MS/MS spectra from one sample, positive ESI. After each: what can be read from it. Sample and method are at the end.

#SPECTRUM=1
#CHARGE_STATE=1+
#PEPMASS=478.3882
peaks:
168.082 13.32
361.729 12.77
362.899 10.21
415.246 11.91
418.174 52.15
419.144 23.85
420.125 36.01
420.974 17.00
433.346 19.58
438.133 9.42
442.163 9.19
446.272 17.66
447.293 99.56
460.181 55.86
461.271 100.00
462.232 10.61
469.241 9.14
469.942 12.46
Best ion formula, uncertain: C29H52NO4+. This scan alone may not settle the call. Some main peaks are unassigned, so the spectrum may be mixed. Observed at 30.7 min.

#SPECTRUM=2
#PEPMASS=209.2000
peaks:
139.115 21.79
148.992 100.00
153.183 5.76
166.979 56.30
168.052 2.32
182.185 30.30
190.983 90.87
Reads as siloxane background ion. This scan alone may not settle the call. (p = 0.91). Observed at 29.4 min.

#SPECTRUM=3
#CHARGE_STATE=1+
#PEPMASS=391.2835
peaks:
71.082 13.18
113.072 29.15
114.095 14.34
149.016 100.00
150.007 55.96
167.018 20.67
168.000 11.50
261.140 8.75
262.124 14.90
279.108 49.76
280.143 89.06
Best ion formula, uncertain: C24H39O4+. This scan alone may not settle the call. Some main peaks are unassigned, so the spectrum may be mixed. Observed at 30.8 min.

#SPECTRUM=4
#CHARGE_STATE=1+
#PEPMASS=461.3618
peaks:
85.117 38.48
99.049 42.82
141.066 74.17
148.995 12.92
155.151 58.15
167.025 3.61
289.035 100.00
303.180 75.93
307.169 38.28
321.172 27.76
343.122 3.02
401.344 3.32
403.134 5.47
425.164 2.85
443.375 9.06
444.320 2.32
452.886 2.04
Best ion formula, uncertain: C29H49O4+. Another ion of the same compound would help confirm this. Some main peaks are unassigned, so the spectrum may be mixed. Observed at 29.5 min.

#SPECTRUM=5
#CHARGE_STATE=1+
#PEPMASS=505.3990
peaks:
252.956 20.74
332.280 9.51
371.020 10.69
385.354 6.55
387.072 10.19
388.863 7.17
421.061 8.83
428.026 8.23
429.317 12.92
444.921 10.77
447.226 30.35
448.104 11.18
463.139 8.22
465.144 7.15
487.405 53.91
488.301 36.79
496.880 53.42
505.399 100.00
Best ion formula, uncertain: C30H53N2O4+. This scan alone may not settle the call. Some main peaks are unassigned, so the spectrum may be mixed. Observed at 29.8 min.

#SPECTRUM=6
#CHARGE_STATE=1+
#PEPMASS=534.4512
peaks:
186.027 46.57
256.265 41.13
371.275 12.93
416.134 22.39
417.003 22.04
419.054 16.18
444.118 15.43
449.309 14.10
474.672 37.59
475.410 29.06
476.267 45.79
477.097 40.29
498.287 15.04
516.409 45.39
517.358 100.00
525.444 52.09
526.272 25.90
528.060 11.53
Best ion formula, uncertain: C33H60NO4+. This scan alone may not settle the call. Some main peaks are unassigned, so the spectrum may be mixed. Observed at 29.5 min.

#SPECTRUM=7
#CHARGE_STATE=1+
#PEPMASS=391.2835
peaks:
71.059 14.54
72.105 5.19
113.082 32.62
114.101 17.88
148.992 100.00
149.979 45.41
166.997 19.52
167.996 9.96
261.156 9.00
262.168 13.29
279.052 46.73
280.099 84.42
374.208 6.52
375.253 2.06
Best ion formula, uncertain: C24H39O4+. This scan alone may not settle the call. Some main peaks are unassigned, so the spectrum may be mixed. Observed at 30.1 min.

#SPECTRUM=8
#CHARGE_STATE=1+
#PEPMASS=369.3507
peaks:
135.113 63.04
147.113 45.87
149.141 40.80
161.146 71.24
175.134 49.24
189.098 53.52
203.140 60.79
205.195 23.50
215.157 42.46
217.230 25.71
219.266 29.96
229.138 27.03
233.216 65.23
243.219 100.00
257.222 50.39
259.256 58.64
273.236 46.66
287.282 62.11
Ion formula C27H45+; adduct and structure open. This scan alone may not settle the call. Some main peaks are unassigned, so the spectrum may be mixed. Observed at 29.2 min.

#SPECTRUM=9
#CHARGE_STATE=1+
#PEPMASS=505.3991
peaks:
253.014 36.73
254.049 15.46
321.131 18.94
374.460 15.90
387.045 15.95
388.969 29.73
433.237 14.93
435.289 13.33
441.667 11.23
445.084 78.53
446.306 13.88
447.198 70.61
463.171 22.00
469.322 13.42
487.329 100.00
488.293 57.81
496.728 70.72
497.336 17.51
Best ion formula, uncertain: C30H53N2O4+. This scan alone may not settle the call. Some main peaks are unassigned, so the spectrum may be mixed. Observed at 30.5 min.

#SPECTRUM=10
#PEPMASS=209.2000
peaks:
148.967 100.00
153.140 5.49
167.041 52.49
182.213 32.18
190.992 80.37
Reads as siloxane background ion. This scan alone may not settle the call. (p = 0.93). Observed at 30.6 min.

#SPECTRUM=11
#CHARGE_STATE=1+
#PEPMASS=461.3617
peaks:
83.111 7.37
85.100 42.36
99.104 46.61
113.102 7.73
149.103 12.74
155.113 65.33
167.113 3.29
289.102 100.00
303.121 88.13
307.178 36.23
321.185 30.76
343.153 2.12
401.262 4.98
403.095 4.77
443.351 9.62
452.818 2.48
Best ion formula, uncertain: C29H49O4+. Another ion of the same compound would help confirm this. Some main peaks are unassigned, so the spectrum may be mixed. Observed at 30.7 min.

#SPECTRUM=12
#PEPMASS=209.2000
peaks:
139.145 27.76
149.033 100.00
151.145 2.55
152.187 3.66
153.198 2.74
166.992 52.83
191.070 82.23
Best ion formula, uncertain: C13H25N2+. This scan alone may not settle the call. Some main peaks are unassigned, so the spectrum may be mixed. Observed at 29.6 min.

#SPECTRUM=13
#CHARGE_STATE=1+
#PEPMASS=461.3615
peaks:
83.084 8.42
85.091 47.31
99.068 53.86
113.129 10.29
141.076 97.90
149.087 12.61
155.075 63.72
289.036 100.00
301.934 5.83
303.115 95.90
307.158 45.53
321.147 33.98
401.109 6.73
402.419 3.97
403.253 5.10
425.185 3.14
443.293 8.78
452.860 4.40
Best ion formula, uncertain: C29H49O4+. Another ion of the same compound would help confirm this. Some main peaks are unassigned, so the spectrum may be mixed. Observed at 29.6 min.

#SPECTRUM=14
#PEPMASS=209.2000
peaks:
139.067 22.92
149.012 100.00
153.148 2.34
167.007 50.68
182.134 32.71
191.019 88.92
Reads as siloxane background ion. This scan alone may not settle the call. (p = 0.84). Observed at 30.1 min.

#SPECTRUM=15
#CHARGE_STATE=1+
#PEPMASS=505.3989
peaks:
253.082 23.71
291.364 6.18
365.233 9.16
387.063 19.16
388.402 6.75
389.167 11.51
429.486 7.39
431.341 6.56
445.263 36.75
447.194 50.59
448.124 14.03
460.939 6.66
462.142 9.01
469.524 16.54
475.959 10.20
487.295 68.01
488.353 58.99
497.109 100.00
Best ion formula, uncertain: C30H53N2O4+. This scan alone may not settle the call. Some main peaks are unassigned, so the spectrum may be mixed. Observed at 30.8 min.

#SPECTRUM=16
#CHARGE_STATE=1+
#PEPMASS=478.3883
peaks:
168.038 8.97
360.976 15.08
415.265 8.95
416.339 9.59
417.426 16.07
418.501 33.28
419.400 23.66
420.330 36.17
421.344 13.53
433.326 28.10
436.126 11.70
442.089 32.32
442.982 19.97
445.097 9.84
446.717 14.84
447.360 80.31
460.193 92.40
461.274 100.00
Best ion formula, uncertain: C29H52NO4+. This scan alone may not settle the call. Some main peaks are unassigned, so the spectrum may be mixed. Observed at 29.8 min.

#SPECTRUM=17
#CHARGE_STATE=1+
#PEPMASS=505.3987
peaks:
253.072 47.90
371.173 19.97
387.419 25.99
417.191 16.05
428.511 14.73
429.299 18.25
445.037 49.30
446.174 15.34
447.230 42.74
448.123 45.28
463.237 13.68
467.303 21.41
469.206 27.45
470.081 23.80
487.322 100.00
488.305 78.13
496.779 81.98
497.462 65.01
Best ion formula, uncertain: C30H53N2O4+. This scan alone may not settle the call. Some main peaks are unassigned, so the spectrum may be mixed. Observed at 29.3 min.

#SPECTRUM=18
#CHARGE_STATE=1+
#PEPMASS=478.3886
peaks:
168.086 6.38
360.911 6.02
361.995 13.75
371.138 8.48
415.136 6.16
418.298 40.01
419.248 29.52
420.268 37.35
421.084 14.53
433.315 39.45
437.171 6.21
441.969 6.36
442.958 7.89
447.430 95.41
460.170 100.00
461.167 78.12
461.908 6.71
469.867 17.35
Best ion formula, uncertain: C29H52NO4+. This scan alone may not settle the call. Some main peaks are unassigned, so the spectrum may be mixed. Observed at 30.5 min.

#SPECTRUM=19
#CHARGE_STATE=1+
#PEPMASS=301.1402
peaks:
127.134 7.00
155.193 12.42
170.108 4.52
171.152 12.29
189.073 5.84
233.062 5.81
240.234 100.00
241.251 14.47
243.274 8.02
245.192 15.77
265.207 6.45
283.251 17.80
Ion formula C16H22NaO4+; adduct and structure open. Another ion of the same compound would help confirm this. Observed at 30.1 min.

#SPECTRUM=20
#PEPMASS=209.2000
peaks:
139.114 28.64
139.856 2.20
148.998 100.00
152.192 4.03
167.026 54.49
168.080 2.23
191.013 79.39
Reads as siloxane background ion. This scan alone may not settle the call. (p = 0.79). Observed at 30.4 min.

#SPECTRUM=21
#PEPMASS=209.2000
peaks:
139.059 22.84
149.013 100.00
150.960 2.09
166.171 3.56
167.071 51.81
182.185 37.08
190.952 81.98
Best ion formula, uncertain: C13H25N2+. This scan alone may not settle the call. Some main peaks are unassigned, so the spectrum may be mixed. Observed at 29.8 min.

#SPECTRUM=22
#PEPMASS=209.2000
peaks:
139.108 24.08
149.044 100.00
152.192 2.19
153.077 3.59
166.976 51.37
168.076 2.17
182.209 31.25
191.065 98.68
Reads as siloxane background ion. This scan alone may not settle the call. (p = 0.93). Observed at 30.8 min.

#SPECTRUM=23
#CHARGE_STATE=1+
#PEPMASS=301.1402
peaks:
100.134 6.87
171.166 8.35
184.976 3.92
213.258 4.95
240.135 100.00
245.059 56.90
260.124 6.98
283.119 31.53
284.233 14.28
Ion formula C16H22NaO4+; adduct and structure open. Another ion of the same compound would help confirm this. Observed at 30.6 min.

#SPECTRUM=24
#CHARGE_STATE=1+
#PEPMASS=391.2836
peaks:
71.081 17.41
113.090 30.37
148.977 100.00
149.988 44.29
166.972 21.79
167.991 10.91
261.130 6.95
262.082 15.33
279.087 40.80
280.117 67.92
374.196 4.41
Best ion formula, uncertain: C24H39O4+. This scan alone may not settle the call. Some main peaks are unassigned, so the spectrum may be mixed. Observed at 29.4 min.

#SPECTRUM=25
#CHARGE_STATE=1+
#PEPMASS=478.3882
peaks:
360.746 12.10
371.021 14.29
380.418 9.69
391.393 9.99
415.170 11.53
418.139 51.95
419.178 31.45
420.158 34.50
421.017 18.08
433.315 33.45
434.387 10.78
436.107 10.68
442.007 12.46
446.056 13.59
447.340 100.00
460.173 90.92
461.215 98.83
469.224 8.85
Best ion formula, uncertain: C29H52NO4+. Some main peaks are unassigned, so the spectrum may be mixed. Observed at 30.2 min.

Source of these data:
Source: Homo sapiens
Mass spectrometer: LTQ Velos ETD
Study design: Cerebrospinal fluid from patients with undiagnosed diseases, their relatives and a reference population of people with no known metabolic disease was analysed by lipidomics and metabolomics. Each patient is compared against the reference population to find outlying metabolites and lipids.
Run details: clinical group: reference population, no known metabolic disease; method: LC-MS/MS lipidomics, positive mode; material: cerebrospinal fluid
Project: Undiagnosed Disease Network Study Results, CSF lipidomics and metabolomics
